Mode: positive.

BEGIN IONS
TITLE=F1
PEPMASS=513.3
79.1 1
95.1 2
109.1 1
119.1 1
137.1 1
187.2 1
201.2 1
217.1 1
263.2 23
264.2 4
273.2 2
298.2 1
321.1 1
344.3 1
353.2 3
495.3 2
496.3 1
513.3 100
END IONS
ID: Tentative composition C31H45O6+. (p = 0.68). Retention time: 244 s.

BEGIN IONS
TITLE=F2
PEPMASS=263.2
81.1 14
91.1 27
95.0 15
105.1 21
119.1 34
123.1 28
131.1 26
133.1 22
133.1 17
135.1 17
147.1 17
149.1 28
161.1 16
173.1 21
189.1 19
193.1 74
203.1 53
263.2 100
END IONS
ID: Tentative composition C16H23O3+. (p = 0.80). Retention time: 192 s.

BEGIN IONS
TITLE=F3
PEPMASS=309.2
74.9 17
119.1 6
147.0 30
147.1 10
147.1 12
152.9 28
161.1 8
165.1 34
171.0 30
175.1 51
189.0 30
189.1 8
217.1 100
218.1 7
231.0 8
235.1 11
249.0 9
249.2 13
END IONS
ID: Tentative composition C17H25O5+. (p = 0.55). Retention time: 220 s.
Candidates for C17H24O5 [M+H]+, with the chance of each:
- 0.29 COC(=O)C1(C)CCCC2(C)C3=CC(=O)OC3(OC)CCC12
- 0.71 something else

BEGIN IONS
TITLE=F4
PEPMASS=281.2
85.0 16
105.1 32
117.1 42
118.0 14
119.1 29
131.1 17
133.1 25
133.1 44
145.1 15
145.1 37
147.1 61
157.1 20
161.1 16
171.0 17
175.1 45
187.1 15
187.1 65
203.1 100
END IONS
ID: Likely formula C16H24O4 ([M+H]+, ion C16H25O4+). (p = 0.78). Retention time: 204 s.
Candidates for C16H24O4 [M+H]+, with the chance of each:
- 0.45 COC1OC(=O)C2=C1C1(C)CCCC(C)(C)C1CC2O
- 0.55 something else

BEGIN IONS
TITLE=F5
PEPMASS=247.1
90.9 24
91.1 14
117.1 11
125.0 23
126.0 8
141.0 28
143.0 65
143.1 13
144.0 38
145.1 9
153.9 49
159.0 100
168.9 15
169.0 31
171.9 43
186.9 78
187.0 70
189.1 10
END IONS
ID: Tentative composition C15H19O3+. Retention time: 189 s.

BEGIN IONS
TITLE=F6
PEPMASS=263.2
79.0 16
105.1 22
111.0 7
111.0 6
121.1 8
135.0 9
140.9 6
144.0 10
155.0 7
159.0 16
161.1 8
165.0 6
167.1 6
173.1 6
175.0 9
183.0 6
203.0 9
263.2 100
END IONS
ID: Tentative composition C16H23O3+. Retention time: 164 s.

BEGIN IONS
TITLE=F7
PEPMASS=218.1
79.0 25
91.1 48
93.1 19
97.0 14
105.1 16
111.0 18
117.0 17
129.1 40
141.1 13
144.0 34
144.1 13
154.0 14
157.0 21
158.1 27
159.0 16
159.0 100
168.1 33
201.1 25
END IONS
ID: Tentative composition C12H12NO3+. A better scan would help confirm this. Retention time: 176 s.

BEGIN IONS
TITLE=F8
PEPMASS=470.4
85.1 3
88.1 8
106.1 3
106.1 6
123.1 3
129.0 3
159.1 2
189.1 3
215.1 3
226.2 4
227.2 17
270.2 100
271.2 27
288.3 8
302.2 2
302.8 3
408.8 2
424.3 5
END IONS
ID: [M+H]+ of C28H55NO4; a weak lead is 2-[dodecanoyl(2-hydroxyethyl)amino]ethyl dodecanoate, CCCCCCCCCCCC(=O)OCCN(CCO)C(=O)CCCCCCCCCCC or something close to it. Likely class: Fatty Acyls. (p = 0.64). Retention time: 325 s.
Candidates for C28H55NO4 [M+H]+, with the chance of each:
- 0.64 2-[dodecanoyl(2-hydroxyethyl)amino]ethyl dodecanoate, CCCCCCCCCCCC(=O)OCCN(CCO)C(=O)CCCCCCCCCCC
- 0.36 something else

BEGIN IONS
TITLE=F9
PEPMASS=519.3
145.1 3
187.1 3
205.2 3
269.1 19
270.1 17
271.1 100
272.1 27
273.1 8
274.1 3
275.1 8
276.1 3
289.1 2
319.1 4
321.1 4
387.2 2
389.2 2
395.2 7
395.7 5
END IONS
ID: The ion is C30H40NaO6+. A better scan would help confirm this. (p = 0.91). Retention time: 177 s.

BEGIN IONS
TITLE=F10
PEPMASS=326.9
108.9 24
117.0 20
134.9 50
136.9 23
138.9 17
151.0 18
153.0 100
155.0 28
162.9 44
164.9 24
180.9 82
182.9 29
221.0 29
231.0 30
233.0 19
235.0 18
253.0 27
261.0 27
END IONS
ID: Probably not a sample metabolite as such: salt cluster ion, C2H6O6Cl2Na4K+. A better scan would help confirm this. (p = 0.86). Retention time: 400 s.

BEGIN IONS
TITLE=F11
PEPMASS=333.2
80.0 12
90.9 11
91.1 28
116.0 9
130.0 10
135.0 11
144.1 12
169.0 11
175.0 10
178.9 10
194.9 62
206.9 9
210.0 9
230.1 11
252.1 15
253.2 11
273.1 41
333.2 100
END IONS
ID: Tentative composition C19H25O5+. A better scan would help confirm this. Retention time: 222 s.

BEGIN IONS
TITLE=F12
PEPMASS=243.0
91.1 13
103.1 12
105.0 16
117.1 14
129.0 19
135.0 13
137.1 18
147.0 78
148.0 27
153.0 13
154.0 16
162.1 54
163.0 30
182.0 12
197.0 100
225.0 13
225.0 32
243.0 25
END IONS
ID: Tentative composition C11H12ClO4+. Retention time: 207 s.

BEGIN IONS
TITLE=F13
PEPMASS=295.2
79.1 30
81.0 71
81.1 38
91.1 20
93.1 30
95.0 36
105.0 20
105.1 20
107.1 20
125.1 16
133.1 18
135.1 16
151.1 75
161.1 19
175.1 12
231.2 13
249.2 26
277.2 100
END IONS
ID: A weak lead: FA 18:3;O, C18H30O3, [M+H]+. (p = 0.53). Retention time: 242 s.

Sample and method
Mass spectrometer: Maxis II HD Bruker q-TOF
Study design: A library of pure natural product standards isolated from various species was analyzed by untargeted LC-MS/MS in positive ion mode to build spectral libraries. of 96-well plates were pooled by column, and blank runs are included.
This injection: run type: standard
Title: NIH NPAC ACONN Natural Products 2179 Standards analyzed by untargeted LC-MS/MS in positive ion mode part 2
